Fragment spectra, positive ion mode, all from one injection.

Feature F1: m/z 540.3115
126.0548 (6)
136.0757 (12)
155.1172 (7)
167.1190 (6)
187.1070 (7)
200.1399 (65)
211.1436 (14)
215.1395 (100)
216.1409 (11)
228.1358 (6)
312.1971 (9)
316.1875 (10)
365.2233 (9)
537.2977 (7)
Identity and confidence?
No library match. No confident formula. Small ions: 136.0757 C8H10NO+, 126.0548 C6H8NO2+. Observed at 274 s.

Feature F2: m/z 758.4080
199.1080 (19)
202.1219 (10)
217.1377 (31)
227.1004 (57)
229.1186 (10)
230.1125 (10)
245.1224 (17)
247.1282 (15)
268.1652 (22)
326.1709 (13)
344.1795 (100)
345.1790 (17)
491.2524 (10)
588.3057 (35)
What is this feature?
Ion C37H56N7O10+, likely [M+H]+ of C37H55N7O10; structure open. Likely class: Carboxylic acids and derivatives. Confidence 0.82. Observed at 284 s.
Assigned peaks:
- 588.3057 C34H42N3O6+
- 491.2524 C29H35N2O5+
- 344.1795 C15H26N3O6+
- 268.1652 C13H22N3O3+
- 230.1125 C9H16N3O4+
- 202.1219 C13H16NO+
- 199.1080 C9H15N2O3+
Candidates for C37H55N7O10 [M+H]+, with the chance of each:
- CC(NC(=O)C(N)C(C)C)C(=O)N1CCCC1C(=O)NC(Cc1ccccc1)C(=O)N1CCCC1C(=O)NC(CCC(=O)O)C(=O)NC(C(=O)O)C(C)C (in silico) (0.22)
- something else (0.78)

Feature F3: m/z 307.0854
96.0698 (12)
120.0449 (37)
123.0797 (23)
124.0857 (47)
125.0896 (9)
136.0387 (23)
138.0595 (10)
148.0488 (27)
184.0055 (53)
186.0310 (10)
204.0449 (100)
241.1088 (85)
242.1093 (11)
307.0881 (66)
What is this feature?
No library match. Ranked ion formulas (unconfirmed): C13H15N4O3S+ 0.47. Small ions: 124.0857 C6H10N3+. Observed at 288 s.

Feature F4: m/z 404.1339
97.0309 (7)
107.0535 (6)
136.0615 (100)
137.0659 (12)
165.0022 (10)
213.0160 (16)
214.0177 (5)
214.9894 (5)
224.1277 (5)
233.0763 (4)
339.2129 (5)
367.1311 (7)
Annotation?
[M+H]+ of C14H22N5O7P; a weak lead is B-Factor, CCCCOP(=O)(O)OC1C(CO)OC(n2cnc3c(N)ncnc32)C1O or something close to it. Likely class: Purine nucleotides. Confidence 0.51. Observed at 325 s.
Assigned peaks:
- 136.0615 C5H6N5+
Candidates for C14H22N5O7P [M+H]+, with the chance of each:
- B-Factor, CCCCOP(=O)(O)OC1C(CO)OC(n2cnc3c(N)ncnc32)C1O (0.25)
- something else (0.75)

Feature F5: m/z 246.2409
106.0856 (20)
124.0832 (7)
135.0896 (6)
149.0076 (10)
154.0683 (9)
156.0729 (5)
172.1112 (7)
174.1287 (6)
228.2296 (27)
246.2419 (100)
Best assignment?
Best ion formula, uncertain: C14H32NO2+. Observed at 336 s.

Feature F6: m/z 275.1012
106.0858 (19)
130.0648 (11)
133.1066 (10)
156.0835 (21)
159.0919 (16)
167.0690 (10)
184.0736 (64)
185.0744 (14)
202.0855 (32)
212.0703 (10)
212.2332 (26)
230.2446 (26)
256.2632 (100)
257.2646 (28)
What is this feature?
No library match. No confident formula. Small ions: 130.0648 C9H8N+, 106.0858 C4H12NO2+. Observed at 368 s.

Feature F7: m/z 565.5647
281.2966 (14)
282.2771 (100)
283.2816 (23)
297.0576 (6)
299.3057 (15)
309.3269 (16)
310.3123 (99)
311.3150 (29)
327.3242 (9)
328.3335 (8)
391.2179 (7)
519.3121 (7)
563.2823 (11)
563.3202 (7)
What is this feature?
The ion is C36H73N2O2+. This scan alone may not settle the call. Observed at 506 s.

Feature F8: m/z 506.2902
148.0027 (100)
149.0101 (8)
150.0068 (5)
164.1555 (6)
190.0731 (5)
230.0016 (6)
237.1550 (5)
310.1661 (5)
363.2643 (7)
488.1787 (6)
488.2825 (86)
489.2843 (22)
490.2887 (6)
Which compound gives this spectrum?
Ion C26H45NNaO5S+, likely [M+Na]+ of C26H45NO5S; structure open. Observed at 516 s.

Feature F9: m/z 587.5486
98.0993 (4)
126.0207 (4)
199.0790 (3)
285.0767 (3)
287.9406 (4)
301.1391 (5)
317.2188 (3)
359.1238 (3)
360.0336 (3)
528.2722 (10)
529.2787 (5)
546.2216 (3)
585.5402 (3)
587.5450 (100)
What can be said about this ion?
Best ion formula, uncertain: C36H72N2NaO2+. Another ion of the same compound would help confirm this. Observed at 523 s.

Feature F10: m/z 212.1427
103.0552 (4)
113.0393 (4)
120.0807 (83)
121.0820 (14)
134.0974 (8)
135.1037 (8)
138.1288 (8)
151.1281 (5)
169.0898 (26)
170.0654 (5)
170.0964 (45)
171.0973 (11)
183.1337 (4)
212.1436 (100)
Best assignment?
[M+H]+ of C15H17N; best candidate, uncertain: N-phenyl-4-propan-2-ylaniline, CC(C)c1ccc(Nc2ccccc2)cc1. Likely class: Benzene and substituted derivatives. This scan alone may not settle the call. Confidence 0.51. Observed at 528 s.
Assigned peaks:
- 212.1436 C15H18N+ precursor
- 170.0964 C12H12N+ (C3H6 lost)
- 120.0807 C8H10N+ (C7H8 lost)
Candidates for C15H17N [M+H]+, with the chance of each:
- N-phenyl-4-propan-2-ylaniline, CC(C)c1ccc(Nc2ccccc2)cc1 (0.51)
- something else (0.49)

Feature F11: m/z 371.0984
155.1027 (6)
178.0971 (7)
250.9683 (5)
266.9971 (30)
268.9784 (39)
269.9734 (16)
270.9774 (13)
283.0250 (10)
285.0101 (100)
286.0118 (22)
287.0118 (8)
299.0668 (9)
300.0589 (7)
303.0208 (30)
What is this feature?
Reads as siloxane background ion. Confidence 0.95. Observed at 532 s.

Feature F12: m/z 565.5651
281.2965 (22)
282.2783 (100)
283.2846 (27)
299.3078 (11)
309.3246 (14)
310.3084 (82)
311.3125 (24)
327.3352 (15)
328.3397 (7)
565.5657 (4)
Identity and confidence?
Likely N-[2-(hexadecanoylamino)ethyl]octadecanamide, CCCCCCCCCCCCCCCCCC(=O)NCCNC(=O)CCCCCCCCCCCCCCC or a close isomer (C36H72N2O2, [M+H]+). Likely class: Fatty Acyls. Confidence 0.73. Observed at 539 s.
Assigned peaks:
- 565.5657 C36H73N2O2+ precursor
- 327.3352 C20H43N2O+
- 310.3084 C20H40NO+
- 309.3246 C20H41N2+
- 282.2783 C18H36NO+
Candidates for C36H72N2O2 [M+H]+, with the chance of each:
- N-[2-(hexadecanoylamino)ethyl]octadecanamide, CCCCCCCCCCCCCCCCCC(=O)NCCNC(=O)CCCCCCCCCCCCCCC (0.73)
- something else (0.27)

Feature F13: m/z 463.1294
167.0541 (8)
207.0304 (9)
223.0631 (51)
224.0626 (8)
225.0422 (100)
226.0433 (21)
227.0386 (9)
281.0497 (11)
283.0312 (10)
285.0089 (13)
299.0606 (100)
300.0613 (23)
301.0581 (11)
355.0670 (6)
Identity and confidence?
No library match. No confident formula. Observed at 549 s.

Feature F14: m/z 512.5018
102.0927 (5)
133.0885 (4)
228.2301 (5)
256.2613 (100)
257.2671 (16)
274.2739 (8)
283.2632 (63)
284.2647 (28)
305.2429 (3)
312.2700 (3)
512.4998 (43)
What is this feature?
The ion is C32H66NO3+. This scan alone may not settle the call. Confidence 0.97. Observed at 557 s.
Assigned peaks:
- 512.4998 C32H66NO3+ precursor
- 283.2632 C18H35O2+
- 274.2739 C16H36NO2+
- 256.2613 C16H34NO+
- 228.2301 C14H30NO+

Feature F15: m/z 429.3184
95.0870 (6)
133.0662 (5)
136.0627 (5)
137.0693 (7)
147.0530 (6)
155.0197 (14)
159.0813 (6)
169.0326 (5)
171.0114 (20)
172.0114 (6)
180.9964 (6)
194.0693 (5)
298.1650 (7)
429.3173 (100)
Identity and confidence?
Best ion formula, uncertain: C22H46NaO6+. Another ion of the same compound would help confirm this. Observed at 561 s.

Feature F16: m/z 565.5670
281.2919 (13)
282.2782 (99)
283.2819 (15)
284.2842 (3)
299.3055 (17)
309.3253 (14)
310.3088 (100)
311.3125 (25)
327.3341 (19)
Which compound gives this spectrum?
Likely N-[2-(hexadecanoylamino)ethyl]octadecanamide, CCCCCCCCCCCCCCCCCC(=O)NCCNC(=O)CCCCCCCCCCCCCCC or a close isomer (C36H72N2O2, [M+H]+). Likely class: Fatty Acyls. Confidence 0.73. Observed at 563 s.
Assigned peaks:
- 327.3341 C20H43N2O+
- 310.3088 C20H40NO+
- 309.3253 C20H41N2+
- 299.3055 C18H39N2O+
- 282.2782 C18H36NO+
Candidates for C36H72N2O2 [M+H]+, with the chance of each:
- N-[2-(hexadecanoylamino)ethyl]octadecanamide, CCCCCCCCCCCCCCCCCC(=O)NCCNC(=O)CCCCCCCCCCCCCCC (0.73)
- something else (0.27)

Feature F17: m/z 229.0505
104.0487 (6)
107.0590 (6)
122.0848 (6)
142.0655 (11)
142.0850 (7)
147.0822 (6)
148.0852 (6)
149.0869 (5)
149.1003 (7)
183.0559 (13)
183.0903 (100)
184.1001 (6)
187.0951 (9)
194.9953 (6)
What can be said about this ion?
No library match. No confident formula. Observed at 568 s.

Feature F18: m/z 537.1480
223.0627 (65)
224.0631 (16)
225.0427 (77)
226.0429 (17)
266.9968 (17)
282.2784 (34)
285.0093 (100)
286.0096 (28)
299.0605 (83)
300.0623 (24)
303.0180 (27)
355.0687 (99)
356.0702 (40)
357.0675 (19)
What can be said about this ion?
Reads as siloxane background ion. Confidence 0.95. Observed at 578 s.

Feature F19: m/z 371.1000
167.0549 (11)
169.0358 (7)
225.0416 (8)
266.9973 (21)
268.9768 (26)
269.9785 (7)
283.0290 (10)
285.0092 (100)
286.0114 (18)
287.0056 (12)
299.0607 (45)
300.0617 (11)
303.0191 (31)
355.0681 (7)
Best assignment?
Reads as siloxane background ion. Confidence 0.95. Observed at 579 s.

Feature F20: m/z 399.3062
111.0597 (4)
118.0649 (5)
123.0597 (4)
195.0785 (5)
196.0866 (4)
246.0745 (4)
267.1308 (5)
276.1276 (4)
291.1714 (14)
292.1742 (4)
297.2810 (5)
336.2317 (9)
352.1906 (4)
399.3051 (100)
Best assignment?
Best ion formula, uncertain: C21H44NaO5+. Another ion of the same compound would help confirm this. Observed at 584 s.

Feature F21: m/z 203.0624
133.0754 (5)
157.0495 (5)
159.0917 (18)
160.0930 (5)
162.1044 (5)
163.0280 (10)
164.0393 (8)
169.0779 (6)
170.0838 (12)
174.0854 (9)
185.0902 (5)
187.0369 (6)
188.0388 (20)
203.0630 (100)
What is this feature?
The ion is C11H11N2S+. This scan alone may not settle the call. Confidence 0.94. Observed at 588 s.
Assigned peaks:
- 203.0630 C11H11N2S+ precursor
- 188.0388 C10H8N2S+•
- 170.0838 C11H10N2+•
- 164.0393 C8H8N2S+•
- 159.0917 C10H11N2+ (CS lost)
- 133.0754 C8H9N2+ (C3H2S lost)
Candidates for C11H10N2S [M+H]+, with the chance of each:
- 1,6-dimethyl-[1,3]thiazolo[3,2-a]benzimidazole, Cc1ccc2c(c1)nc1scc(C)n12 (0.11)
- Cc1ccc2nc3scc(C)n3c2c1 (in silico) (0.04)
- something else (0.85)

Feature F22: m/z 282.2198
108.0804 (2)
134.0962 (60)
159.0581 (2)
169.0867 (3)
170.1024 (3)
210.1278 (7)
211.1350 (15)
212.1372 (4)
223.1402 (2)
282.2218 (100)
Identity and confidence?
[M+H]+ of C20H27N; best candidate, uncertain: DBDPA, CC(C)(C)c1ccc(Nc2ccc(C(C)(C)C)cc2)cc1. This scan alone may not settle the call. Confidence 0.63. Observed at 589 s.
Assigned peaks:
- 282.2218 C20H28N+ precursor
- 211.1350 C15H17N+•
- 210.1278 C15H16N+ (C5H12 lost)
- 134.0962 C9H12N+
Candidates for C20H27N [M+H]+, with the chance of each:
- DBDPA, CC(C)(C)c1ccc(Nc2ccc(C(C)(C)C)cc2)cc1 (0.63)
- N-phenyl-4-(2,4,4-trimethylpentan-2-yl)aniline, CC(C)(C)CC(C)(C)c1ccc(Nc2ccccc2)cc1 (0.17)
- something else (0.20)

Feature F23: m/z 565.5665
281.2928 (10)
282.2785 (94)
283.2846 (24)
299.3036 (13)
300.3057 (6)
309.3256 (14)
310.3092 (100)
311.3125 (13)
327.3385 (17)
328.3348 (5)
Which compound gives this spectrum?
Likely N-[2-(hexadecanoylamino)ethyl]octadecanamide, CCCCCCCCCCCCCCCCCC(=O)NCCNC(=O)CCCCCCCCCCCCCCC or a close isomer (C36H72N2O2, [M+H]+). Likely class: Fatty Acyls. Confidence 0.73. Observed at 596 s.
Assigned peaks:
- 310.3092 C20H40NO+
- 309.3256 C20H41N2+
- 299.3036 C18H39N2O+
- 282.2785 C18H36NO+
- 281.2928 C18H37N2+
Candidates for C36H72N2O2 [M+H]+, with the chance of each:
- N-[2-(hexadecanoylamino)ethyl]octadecanamide, CCCCCCCCCCCCCCCCCC(=O)NCCNC(=O)CCCCCCCCCCCCCCC (0.73)
- something else (0.27)

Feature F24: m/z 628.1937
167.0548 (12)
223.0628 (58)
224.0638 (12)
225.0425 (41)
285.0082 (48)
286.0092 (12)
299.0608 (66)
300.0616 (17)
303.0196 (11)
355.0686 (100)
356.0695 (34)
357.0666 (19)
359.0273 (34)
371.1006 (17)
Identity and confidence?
Reads as siloxane background ion. Confidence 0.95. Observed at 605 s.

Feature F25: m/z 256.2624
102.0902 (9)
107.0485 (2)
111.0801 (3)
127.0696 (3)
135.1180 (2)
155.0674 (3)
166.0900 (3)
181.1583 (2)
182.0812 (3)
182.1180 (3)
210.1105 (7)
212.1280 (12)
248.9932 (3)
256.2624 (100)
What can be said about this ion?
Best ion formula, uncertain: C16H34NO+. This scan alone may not settle the call. Observed at 609 s.

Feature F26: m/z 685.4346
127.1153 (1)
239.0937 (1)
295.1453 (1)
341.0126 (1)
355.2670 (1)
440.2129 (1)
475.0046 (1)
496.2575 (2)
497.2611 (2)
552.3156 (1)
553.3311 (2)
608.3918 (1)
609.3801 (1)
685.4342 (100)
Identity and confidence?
Best ion formula, uncertain: C42H63NaO4P+. Another ion of the same compound would help confirm this. Observed at 609 s.

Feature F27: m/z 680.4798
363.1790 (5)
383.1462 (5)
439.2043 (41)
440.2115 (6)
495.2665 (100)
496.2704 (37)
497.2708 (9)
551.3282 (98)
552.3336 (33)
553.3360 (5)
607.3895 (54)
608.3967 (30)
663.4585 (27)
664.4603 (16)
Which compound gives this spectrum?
Likely Tris(2,4-di-tert-butylphenyl)phosphate, CC(C)(C)c1ccc(OP(=O)(Oc2ccc(C(C)(C)C)cc2C(C)(C)C)Oc2ccc(C(C)(C)C)cc2C(C)(C)C)c(C(C)(C)C)c1 (C42H63O4P, [M+NH4]+). Likely class: Organic phosphoric acids and derivatives. Confidence 0.84. Observed at 612 s.
Assigned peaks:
- 664.4603 C42H65O4P+•
- 608.3967 C38H57O4P+•
- 607.3895 C38H56O4P+ (C4H11N lost)
- 551.3282 C34H48O4P+
- 495.2665 C30H40O4P+
- 439.2043 C26H32O4P+
Candidates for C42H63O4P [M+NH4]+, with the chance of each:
- Tris(2,4-di-tert-butylphenyl)phosphate, CC(C)(C)c1ccc(OP(=O)(Oc2ccc(C(C)(C)C)cc2C(C)(C)C)Oc2ccc(C(C)(C)C)cc2C(C)(C)C)c(C(C)(C)C)c1 (0.84)
- something else (0.16)

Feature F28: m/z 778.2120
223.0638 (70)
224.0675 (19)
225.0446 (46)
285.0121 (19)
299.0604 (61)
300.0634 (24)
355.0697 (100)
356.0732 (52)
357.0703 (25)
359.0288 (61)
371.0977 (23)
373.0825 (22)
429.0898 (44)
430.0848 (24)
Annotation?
Reads as siloxane background ion. Confidence 0.95. Observed at 614 s.

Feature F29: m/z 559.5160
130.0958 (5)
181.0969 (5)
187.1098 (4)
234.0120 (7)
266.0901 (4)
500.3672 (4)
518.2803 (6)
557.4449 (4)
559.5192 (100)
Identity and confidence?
The ion is C34H68N2NaO2+. Another ion of the same compound would help confirm this. Observed at 616 s.

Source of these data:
Acquired on: maXis
Sample: method: C18 reversed phase, ESI positive, maXis Q-TOF; run type: blank
Study: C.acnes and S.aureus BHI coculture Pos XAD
